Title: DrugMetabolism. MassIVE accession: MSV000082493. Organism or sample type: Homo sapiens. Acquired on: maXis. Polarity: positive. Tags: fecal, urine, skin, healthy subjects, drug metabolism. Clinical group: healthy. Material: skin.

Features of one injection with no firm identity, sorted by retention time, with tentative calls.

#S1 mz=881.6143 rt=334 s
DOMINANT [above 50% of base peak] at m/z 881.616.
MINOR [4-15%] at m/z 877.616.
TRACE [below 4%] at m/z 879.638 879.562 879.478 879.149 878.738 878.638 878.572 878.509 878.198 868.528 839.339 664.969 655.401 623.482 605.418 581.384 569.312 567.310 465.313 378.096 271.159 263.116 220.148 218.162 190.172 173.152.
Best ion formula, uncertain: C44H90NaO15+. This ion alone may not settle the call.

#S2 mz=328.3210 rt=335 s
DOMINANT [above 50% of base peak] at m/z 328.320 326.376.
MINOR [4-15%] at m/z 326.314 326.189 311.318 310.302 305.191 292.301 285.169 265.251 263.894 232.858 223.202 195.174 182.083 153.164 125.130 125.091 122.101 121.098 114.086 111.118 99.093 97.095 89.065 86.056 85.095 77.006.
Best ion formula, uncertain: C20H42NO2+.

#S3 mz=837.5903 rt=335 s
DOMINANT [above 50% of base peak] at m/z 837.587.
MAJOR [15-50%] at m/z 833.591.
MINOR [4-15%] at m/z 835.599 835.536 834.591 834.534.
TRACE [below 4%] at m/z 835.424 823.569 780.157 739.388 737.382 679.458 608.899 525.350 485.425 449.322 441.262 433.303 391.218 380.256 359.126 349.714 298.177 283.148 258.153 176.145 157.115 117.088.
Best ion formula, uncertain: C42H86NaO14+. This ion alone may not settle the call.

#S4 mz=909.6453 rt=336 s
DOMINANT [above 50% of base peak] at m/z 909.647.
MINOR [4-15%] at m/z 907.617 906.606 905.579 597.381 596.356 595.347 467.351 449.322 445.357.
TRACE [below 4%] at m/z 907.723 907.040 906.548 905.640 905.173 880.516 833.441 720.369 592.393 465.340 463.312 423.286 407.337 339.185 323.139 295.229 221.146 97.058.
Best ion formula, uncertain: C46H94NaO15+. This ion alone may not settle the call.

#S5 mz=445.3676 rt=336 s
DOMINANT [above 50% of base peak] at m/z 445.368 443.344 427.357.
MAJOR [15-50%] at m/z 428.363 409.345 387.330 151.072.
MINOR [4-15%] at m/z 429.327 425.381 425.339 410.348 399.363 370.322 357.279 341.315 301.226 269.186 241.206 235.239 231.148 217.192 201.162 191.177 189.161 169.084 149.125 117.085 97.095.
Best ion formula, uncertain: C29H49O3+.

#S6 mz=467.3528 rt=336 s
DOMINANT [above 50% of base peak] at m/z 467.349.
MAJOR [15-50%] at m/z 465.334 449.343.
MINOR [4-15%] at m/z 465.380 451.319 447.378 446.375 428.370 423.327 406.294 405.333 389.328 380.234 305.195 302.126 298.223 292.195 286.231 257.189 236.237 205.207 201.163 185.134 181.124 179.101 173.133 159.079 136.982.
Best ion formula, uncertain: C29H48NaO3+. This ion alone may not settle the call.

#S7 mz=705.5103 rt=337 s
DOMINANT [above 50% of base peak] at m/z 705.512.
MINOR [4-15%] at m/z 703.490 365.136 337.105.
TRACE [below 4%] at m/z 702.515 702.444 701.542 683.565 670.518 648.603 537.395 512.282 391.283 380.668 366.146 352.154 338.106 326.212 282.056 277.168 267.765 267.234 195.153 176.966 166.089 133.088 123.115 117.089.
Best ion formula, uncertain: C36H74NaO11+. This ion alone may not settle the call.

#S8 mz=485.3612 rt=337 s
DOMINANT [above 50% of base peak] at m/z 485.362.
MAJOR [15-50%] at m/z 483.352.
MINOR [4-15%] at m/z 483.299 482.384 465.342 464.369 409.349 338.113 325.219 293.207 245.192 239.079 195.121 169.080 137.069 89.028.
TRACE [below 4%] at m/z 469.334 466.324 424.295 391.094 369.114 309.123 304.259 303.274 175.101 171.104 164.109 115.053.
Best ion formula, uncertain: C29H50NaO4+. This ion alone may not settle the call.

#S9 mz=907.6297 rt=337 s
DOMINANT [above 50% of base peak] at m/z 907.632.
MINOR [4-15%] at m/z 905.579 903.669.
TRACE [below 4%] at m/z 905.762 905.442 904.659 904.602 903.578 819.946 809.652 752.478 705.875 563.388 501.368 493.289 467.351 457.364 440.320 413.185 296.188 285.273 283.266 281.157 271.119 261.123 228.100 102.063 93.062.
Best ion formula, uncertain: C46H92NaO15+. This ion alone may not settle the call.

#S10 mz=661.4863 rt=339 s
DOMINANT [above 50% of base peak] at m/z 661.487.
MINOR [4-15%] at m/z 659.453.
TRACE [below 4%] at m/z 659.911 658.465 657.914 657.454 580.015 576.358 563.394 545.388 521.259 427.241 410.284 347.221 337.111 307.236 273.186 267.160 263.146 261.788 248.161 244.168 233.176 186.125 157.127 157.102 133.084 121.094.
Best ion formula, uncertain: C34H70NaO10+. This ion alone may not settle the call.

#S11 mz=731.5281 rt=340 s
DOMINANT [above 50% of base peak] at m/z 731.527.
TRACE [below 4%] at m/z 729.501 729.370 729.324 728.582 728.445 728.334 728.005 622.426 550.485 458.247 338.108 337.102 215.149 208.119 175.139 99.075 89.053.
Best ion formula, uncertain: C38H76NaO11+. This ion alone may not settle the call.

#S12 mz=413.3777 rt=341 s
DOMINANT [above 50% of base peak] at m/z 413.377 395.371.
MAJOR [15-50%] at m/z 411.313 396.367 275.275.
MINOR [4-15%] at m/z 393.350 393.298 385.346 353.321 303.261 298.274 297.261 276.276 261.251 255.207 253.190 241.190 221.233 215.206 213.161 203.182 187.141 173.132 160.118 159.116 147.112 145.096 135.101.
Best ion formula, uncertain: C29H49O+.

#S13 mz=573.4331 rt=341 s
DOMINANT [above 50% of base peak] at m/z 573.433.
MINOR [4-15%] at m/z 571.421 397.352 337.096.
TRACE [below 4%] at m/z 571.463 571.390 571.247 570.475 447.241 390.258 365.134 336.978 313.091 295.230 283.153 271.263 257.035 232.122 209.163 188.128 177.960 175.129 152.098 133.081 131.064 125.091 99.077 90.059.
The ion is C30H62NaO8+. This ion alone may not settle the call.

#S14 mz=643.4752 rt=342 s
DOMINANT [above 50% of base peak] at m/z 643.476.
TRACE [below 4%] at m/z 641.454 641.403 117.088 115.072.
The ion is C36H67O9+. A better scan would help confirm this.

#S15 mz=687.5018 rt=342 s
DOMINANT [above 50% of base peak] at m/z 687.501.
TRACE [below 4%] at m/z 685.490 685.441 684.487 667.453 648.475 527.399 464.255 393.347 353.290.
Best ion formula, uncertain: C36H72NaO10+. This ion alone may not settle the call.

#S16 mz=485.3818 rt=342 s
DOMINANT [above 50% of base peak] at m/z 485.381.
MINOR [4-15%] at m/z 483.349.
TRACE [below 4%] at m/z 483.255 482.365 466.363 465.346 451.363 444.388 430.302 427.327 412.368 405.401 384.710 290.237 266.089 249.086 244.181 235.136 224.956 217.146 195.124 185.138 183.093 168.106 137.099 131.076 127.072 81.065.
The ion is C26H54NaO6+. This ion alone may not settle the call.

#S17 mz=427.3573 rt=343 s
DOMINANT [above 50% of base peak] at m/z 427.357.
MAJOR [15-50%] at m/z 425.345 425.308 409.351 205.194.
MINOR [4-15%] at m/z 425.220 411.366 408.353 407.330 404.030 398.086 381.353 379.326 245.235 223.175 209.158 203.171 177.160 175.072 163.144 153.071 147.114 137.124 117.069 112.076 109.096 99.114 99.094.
Best ion formula, uncertain: C29H47O2+.

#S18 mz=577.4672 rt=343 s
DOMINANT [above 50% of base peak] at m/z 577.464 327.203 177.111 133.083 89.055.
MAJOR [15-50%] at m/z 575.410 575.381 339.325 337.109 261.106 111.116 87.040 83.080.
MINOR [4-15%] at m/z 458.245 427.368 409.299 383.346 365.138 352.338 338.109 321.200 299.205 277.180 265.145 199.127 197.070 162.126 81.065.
Best ion formula, uncertain: C32H65O8+. Some main peaks are unassigned, so the spectrum may be mixed.

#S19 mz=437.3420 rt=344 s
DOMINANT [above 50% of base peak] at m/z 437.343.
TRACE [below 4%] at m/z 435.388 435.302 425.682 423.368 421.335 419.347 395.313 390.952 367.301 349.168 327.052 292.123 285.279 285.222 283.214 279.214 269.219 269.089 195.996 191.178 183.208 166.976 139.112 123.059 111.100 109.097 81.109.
Best ion formula, uncertain: C30H45O2+. A better scan would help confirm this.
